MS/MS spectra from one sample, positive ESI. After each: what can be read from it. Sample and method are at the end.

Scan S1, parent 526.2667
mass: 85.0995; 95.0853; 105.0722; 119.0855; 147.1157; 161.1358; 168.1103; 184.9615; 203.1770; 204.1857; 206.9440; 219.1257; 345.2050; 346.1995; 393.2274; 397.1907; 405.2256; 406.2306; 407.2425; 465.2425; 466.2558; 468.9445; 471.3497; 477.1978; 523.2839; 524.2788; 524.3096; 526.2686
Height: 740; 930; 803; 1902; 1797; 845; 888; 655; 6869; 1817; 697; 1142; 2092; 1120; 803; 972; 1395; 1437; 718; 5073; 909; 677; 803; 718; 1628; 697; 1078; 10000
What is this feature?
Small ions: 147.1157 C11H15+, 119.0855 C9H11+, 95.0853 C7H11+. No confident formula. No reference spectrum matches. RT = 363 s

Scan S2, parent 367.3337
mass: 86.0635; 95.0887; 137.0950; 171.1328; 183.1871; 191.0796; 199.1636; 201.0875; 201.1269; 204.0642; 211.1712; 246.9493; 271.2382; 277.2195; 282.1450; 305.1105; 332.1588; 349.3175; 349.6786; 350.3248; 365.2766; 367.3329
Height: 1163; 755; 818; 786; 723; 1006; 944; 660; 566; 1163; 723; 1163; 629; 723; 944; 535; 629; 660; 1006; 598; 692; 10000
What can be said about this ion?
Ion formula probably C22H43N2O2+. This scan alone may not settle the call. RT = 304 s

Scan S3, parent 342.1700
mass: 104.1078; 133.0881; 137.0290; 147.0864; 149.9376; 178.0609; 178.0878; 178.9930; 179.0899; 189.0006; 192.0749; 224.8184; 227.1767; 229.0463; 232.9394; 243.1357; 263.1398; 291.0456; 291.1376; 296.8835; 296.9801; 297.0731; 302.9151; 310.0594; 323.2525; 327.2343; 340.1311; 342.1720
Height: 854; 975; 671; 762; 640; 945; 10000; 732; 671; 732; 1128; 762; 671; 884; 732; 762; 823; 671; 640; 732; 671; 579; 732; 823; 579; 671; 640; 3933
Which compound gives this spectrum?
Ion formula probably C20H24NO4+. This scan alone may not settle the call. RT = 153 s

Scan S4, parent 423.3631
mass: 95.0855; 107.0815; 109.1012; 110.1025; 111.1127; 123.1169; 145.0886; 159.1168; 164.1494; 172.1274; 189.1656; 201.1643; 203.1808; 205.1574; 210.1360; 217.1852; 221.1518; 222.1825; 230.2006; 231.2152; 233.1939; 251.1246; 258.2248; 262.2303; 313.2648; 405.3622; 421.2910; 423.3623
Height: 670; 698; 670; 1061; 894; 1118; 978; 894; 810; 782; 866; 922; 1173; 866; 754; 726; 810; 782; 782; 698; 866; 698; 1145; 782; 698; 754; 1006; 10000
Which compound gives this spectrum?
Peaks explained: 201.1643 C15H21+, 123.1169 C9H15+. Ion formula probably C30H47O+. RT = 441 s

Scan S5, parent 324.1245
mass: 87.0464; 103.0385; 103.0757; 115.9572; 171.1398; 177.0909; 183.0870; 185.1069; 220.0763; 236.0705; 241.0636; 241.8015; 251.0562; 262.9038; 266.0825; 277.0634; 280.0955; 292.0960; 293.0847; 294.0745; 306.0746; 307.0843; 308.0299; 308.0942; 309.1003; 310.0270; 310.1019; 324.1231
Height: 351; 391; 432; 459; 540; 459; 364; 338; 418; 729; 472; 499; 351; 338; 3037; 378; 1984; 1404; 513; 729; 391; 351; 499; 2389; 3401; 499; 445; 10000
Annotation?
Main product ions: 292.0960 C18H14NO3+, 280.0955 C17H14NO3+, 236.0705 C15H10NO2+. Ion formula probably C19H18NO4+. (p = 0.81). RT = 184 s

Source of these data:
Sample origin: Homo sapiens
MS platform: maXis
Study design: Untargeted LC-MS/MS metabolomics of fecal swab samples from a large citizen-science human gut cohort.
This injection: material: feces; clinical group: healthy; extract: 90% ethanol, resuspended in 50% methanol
Study: AmericanGut3K dataset
Repository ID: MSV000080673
